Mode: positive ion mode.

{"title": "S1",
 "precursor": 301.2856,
 "data": [[109.0634,6,"C7H9O+"],[123.1175,5,"C9H15+"],[133.0585,6],[135.0428,8],[142.0777,6],[165.0556,15],[183.1753,11,"C12H23O+"],[240.2322,100,"C15H30NO+ loss of C2H7NO"],[241.2328,12],[258.2456,6,"C15H32NO2+ loss of C2H5N"],[259.1106,6],[261.1346,6],[280.1640,6],[299.1783,23],[299.2422,6],[301.2824,28,"C17H37N2O2+ (precursor)"]]}
Annotation: Tentatively lauramidopropyl dimethylamine oxide, CCCCCCCCCCCC(=O)NCCC[N+](C)(C)[O-] or a related isomer (C17H36N2O2, [M+H]+). Retention 4.5 min.
Possible structures for C17H36N2O2 [M+H]+ (probability): lauramidopropyl dimethylamine oxide, CCCCCCCCCCCC(=O)NCCC[N+](C)(C)[O-]: 0.56 | other: 0.44

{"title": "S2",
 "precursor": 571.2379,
 "data": [[195.0630,33],[195.0959,4],[209.0782,15,"C9H14NaO4+"],[213.0734,18],[214.0764,10],[261.1273,2],[277.1691,4],[281.1003,28],[282.1032,3],[283.0943,3],[289.1530,3],[295.1151,20],[296.1219,5],[297.1230,3],[299.1112,23],[300.1216,5],[367.1389,11],[368.1380,3],[381.1528,24],[382.1566,7],[385.1490,16],[386.1558,9],[387.1521,4],[394.1997,5],[405.1172,4],[467.1866,16],[468.1985,6],[471.2011,4],[532.2319,4],[551.1289,3],[569.3062,5],[569.3406,7],[571.2360,100,"C25H40NaO13+ (precursor)"]]}
Annotation: Ion C25H40NaO13+, likely [M+Na]+ of C25H40O13; structure open. This scan alone may not settle the call. Retention 4.8 min.
Possible structures for C25H40O13 [M+Na]+ (probability): COC(=O)CC(C)OC(=O)CC(C)OC(=O)CC(C)OC(=O)CC(C)OC(=O)CC(C)OC(=O)CC(C)O (in silico): 0.13 | CCC(O)C(=O)OC(CC)C(=O)OC(CC)C(=O)OC(CC)C(=O)OC(CC)C(=O)OC(CC)C(=O)OC: 0.03 | other: 0.84

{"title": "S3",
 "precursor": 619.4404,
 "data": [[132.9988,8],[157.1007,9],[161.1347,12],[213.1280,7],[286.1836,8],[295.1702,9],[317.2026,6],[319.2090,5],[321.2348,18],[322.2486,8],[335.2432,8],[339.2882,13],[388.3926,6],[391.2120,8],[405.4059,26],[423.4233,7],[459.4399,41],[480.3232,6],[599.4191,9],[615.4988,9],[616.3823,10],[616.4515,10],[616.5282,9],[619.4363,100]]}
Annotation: Best ion formula, uncertain: C31H64NaO10+. Another ion of the same compound would help confirm this. Retention 8.4 min.

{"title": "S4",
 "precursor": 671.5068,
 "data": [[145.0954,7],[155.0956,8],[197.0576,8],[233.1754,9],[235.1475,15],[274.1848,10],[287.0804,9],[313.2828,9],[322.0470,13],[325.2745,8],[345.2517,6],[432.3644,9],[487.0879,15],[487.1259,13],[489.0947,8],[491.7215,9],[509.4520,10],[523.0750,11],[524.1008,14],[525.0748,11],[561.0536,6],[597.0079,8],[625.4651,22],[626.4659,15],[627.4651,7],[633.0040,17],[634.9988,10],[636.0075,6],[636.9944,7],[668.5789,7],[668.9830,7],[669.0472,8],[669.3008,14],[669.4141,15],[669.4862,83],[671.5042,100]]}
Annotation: Composition C36H72NaO9+; not identified further. Another ion of the same compound would help confirm this. Retention 9.2 min.

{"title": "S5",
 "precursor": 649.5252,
 "data": [[95.0852,18,"C7H11+"],[97.1004,38,"C7H13+"],[107.0837,11,"C8H11+"],[109.0995,25,"C8H13+"],[111.1161,14,"C8H15+"],[123.1171,17,"C9H15+"],[125.1295,17],[135.1155,18,"C10H15+"],[137.1314,23,"C10H17+"],[165.1631,11,"C12H21+"],[237.2236,11,"C16H29O+"],[311.1961,16],[321.2389,12,"C20H33O3+"],[371.3699,12],[387.4067,13],[389.3767,13],[398.2445,11],[415.4287,21],[416.4321,15],[433.4372,100],[434.4443,14],[435.4479,12],[449.4362,20],[450.4371,13],[451.4497,30,"C30H59O2+"],[467.4473,19,"C30H59O3+"],[469.4562,17,"C30H61O3+"],[470.4652,14],[485.4525,20,"C30H61O4+"],[486.4612,18],[487.4720,99,"C30H63O4+"],[488.4719,39],[489.4767,12],[517.4753,14],[630.5082,12],[647.4497,16]]}
Annotation: Ion C36H73O9+, likely [M+H]+ of C36H72O9; structure open. Likely class: Fatty Acyls. Retention 9.2 min.
Possible structures for C36H72O9 [M+H]+ (probability): 1-(O-glucopyranosyl)-(1,3R,27S,29R)-triacontanetetrol, CC(O)CC(O)CCCCCCCCCCCCCCCCCCCCCCCC(O)CCOC1OC(CO)C(O)C(O)C1O: 0.44 | other: 0.56

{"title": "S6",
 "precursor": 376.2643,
 "data": [[94.0616,4],[110.1066,4],[131.0848,7,"C10H11+"],[143.0859,4,"C11H11+"],[145.1013,3,"C11H13+"],[147.0611,4],[159.1196,9],[160.1265,4],[173.1328,39,"C13H17+"],[174.1351,9],[185.1320,16,"C14H17+"],[203.1419,3,"C14H19O+"],[211.1472,3,"C16H19+"],[213.1620,4,"C16H21+"],[235.1413,4],[251.0496,6],[278.1375,4],[281.1826,3],[293.1795,7],[311.1915,4],[314.6747,4],[329.1999,5],[335.2430,5],[336.2511,5],[358.0652,3],[374.2605,10],[376.2622,100]]}
Annotation: Best ion formula, uncertain: C26H34NO+. Retention 9.3 min.
Possible structures for C26H33NO [M+H]+ (probability): CC(C)c1ccc2c(c1)CCC1C(C)(C(=O)Nc3ccccc3)CCCC21C: 0.21 | other: 0.79

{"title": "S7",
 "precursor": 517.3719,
 "data": [[163.0703,5,"C5H11N2O4+"],[177.0888,100],[178.0912,10],[191.1065,5,"C12H15O2+"],[193.1196,30],[194.1221,3],[207.0975,15],[223.0919,3],[223.1283,13],[253.1399,14],[254.1377,4],[283.1505,8],[295.1853,16,"C12H27N2O6+"],[296.1893,5],[325.1990,39,"C18H29O5+"],[326.1992,5,"C17H28NO5+"],[335.2230,3],[337.2339,4],[367.2466,11],[368.2426,6,"C20H34NO5+"],[371.2405,35],[372.2424,7],[413.2861,22],[414.2891,3],[443.2980,10,"C20H39N6O5+ loss of C4H10O"],[444.2994,5],[485.3442,9,"C23H45N6O5+ loss of CH4O"],[515.3525,6]]}
Annotation: Best ion formula, uncertain: C24H49N6O6+. Retention 9.8 min.
Possible structures for C24H48N6O6 [M+H]+ (probability): CCCCOCN(COC)c1nc(N(COC)COCCCC)nc(N(COC)COCCCC)n1: 0.16 | other: 0.84

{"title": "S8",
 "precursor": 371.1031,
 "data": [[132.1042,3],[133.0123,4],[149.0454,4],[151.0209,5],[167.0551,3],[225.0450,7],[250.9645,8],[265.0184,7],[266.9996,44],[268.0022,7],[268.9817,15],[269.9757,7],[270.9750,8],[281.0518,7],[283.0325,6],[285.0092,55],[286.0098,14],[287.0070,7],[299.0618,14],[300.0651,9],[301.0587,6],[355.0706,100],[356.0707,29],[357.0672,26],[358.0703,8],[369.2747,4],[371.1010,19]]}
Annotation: Likely siloxane background ion. Retention 10.1 min.

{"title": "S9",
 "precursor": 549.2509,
 "data": [[95.0879,3],[145.1003,4,"C11H13+"],[179.0734,4],[377.1945,7],[421.2430,5,"C28H29N4+"],[433.2105,4,"C26H29N2O4+"],[448.2285,15],[449.2297,8,"C29H29N4O+"],[449.2742,7,"C30H33N4+ loss of C3O4"],[462.2445,7,"C32H32NO2+ loss of CHN3O2"],[465.2266,6,"C29H29N4O2+ loss of C4H4O2"],[475.2141,4,"C30H27N4O2+ loss of C3H6O2"],[476.2253,4,"C32H30NO3+ loss of CH3N3O"],[477.2664,68,"C31H33N4O+ loss of C2O3"],[478.2674,18],[479.2640,7],[488.2226,6],[489.2219,4,"C32H29N2O3+ loss of CH4N2O"],[490.2336,4],[493.2252,13,"C30H29N4O3+ loss of C3H4O"],[494.2246,6],[503.2440,45,"C32H31N4O2+ loss of CH2O2"],[504.2473,18],[505.2584,34,"C32H33N4O2+ loss of CO2"],[506.2595,14],[507.2626,4],[521.2551,10,"C32H33N4O3+ loss of CO"],[522.2607,4],[529.5007,10],[531.2376,7,"C33H31N4O3+ loss of H2O"],[531.5103,4],[532.2357,5],[533.2857,6],[547.3876,4],[547.4991,5],[549.2503,100,"C33H33N4O4+ (precursor)"]]}
Annotation: Ion C33H33N4O4+, likely [M+H]+ of C33H32N4O4; structure open. Likely class: Tetrapyrroles and derivatives. Retention 10.3 min.
Possible structures for C33H32N4O4 [M+H]+ (probability): C=Cc1c(C)c2cc3nc4c5c6nc(cc7[nH]c(cc1[nH]2)c(C)c7CC)C(C)=C6C(=O)OC5(O)C(=O)CCC4C3C: 0.10 | C=CC1=C(C)c2cc3[nH]c(c4c5[nH]c(cc6nc(cc1n2)C(C)=C6CC)c(C)c5C(=O)OC4=O)C(CCC=O)C3C (in silico): 0.09 | other: 0.81

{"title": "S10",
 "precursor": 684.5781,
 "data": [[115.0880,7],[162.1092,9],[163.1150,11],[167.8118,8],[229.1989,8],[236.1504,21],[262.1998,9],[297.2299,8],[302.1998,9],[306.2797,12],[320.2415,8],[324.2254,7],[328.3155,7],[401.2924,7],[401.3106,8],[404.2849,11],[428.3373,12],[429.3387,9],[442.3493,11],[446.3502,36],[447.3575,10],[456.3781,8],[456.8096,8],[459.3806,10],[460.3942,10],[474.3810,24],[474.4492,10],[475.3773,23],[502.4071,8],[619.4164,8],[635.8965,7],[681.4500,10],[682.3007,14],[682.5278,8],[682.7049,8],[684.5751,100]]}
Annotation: Best ion formula, uncertain: C40H78NO7+. Retention 10.5 min.

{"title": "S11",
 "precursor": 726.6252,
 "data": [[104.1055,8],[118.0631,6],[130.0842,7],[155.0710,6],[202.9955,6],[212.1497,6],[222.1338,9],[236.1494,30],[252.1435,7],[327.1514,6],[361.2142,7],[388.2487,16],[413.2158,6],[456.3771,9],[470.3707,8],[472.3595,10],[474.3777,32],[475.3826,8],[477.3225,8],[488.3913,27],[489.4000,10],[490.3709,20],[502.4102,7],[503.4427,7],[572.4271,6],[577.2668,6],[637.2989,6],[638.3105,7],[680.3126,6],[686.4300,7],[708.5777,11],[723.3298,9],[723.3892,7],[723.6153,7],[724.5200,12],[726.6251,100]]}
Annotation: Best ion formula, uncertain: C43H84NO7+. Retention 11.3 min.

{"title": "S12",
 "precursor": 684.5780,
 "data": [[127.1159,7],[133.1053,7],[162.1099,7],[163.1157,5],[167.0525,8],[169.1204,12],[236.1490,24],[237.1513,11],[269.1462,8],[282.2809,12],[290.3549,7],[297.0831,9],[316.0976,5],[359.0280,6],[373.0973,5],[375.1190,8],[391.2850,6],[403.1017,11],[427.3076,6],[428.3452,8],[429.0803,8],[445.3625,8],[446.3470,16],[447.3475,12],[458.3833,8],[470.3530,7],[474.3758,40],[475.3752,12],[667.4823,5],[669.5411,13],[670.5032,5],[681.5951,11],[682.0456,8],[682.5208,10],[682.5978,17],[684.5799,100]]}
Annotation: Best ion formula, uncertain: C40H78NO7+. Retention 11.4 min.

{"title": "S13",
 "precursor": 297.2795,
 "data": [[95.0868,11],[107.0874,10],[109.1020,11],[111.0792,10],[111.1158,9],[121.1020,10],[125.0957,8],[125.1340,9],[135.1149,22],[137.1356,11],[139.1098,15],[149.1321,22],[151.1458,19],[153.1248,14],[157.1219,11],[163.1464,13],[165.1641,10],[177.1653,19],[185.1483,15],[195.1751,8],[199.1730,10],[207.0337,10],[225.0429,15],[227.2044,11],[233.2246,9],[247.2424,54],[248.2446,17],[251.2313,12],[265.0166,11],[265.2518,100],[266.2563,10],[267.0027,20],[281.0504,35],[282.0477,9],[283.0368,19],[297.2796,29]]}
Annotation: Composition C19H37O2+; not identified further. Retention 11.7 min.

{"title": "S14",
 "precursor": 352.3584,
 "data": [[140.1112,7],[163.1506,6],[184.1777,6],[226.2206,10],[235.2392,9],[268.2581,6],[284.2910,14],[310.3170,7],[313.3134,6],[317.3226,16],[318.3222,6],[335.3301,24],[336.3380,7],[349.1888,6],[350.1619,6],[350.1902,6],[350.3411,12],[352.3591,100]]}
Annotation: Best ion formula, uncertain: C23H46NO+. Retention 12.0 min.

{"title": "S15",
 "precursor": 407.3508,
 "data": [[123.0806,9,"C8H11O+"],[137.0556,6],[151.0758,100,"C9H11O2+"],[152.0782,11],[362.3081,4],[375.3256,25,"C25H43O2+ loss of CH4O"],[376.3306,7],[405.3184,4]]}
Annotation: Best ion formula, uncertain: C26H47O3+. Retention 12.0 min.

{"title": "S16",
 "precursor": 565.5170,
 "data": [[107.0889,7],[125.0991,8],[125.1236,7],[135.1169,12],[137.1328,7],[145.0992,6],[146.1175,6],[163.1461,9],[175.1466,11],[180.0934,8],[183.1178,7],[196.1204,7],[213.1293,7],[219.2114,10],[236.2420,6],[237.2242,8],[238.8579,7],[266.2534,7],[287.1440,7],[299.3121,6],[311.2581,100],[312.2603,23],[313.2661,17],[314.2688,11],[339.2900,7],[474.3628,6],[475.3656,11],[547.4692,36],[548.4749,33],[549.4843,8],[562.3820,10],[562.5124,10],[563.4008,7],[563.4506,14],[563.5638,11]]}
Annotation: Best ion formula, uncertain: C36H69O4+. Retention 12.8 min.

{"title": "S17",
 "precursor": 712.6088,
 "data": [[85.9116,2],[144.1042,5],[162.1123,4,"C7H16NO3+"],[200.1328,3],[236.1491,43,"C10H22NO5+"],[237.1497,4],[252.1413,5],[285.0132,3],[339.3159,2],[354.2852,2],[355.0623,4],[442.3520,4,"C25H48NO5+"],[443.3612,2],[454.3533,4,"C26H48NO5+"],[455.3540,4],[456.3663,19,"C26H50NO5+"],[457.3670,3],[458.3785,5],[459.3802,3],[460.3601,8,"C25H50NO6+"],[461.3723,5],[470.3782,3],[472.3599,25,"C26H50NO6+"],[473.3653,11],[474.3783,59,"C26H52NO6+"],[475.3802,25],[476.3909,3,"C26H54NO6+"],[477.3740,3,"C26H53O7+"],[488.3898,6,"C27H54NO6+"],[489.4014,4],[502.4097,5,"C28H56NO6+"],[708.5783,16],[709.1314,4],[709.5864,12],[710.5896,50],[712.6043,100,"C42H82NO7+ (precursor)"]]}
Annotation: Ion C42H82NO7+, likely [M+H]+ of C42H81NO7; structure open. Likely class: Glycerolipids. Retention 12.9 min.

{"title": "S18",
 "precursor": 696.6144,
 "data": [[162.1111,3],[222.1333,3],[236.1480,9,"C10H22NO5+"],[338.1750,3],[432.3147,2],[432.3690,3],[458.3849,81,"C26H52NO5+"],[459.3908,22],[460.4010,28,"C26H54NO5+"],[461.4040,8],[472.3668,2],[474.4168,9,"C27H56NO5+"],[475.4145,3],[488.4311,6,"C28H58NO5+"],[489.4330,3],[490.4323,3],[693.5496,3],[693.6056,5],[694.4914,3],[694.5590,5],[694.6182,3],[696.6132,100,"C42H82NO6+ (precursor)"]]}
Annotation: Best ion formula, uncertain: C42H82NO6+. This scan alone may not settle the call. Retention 13.3 min.

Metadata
Sample origin: Cyanobacteria
Acquired on: maXis
Preparation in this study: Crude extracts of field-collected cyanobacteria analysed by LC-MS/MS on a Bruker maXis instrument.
Material: field-collected marine cyanobacteria crude extract
Method: maXis LC-MS/MS
Title: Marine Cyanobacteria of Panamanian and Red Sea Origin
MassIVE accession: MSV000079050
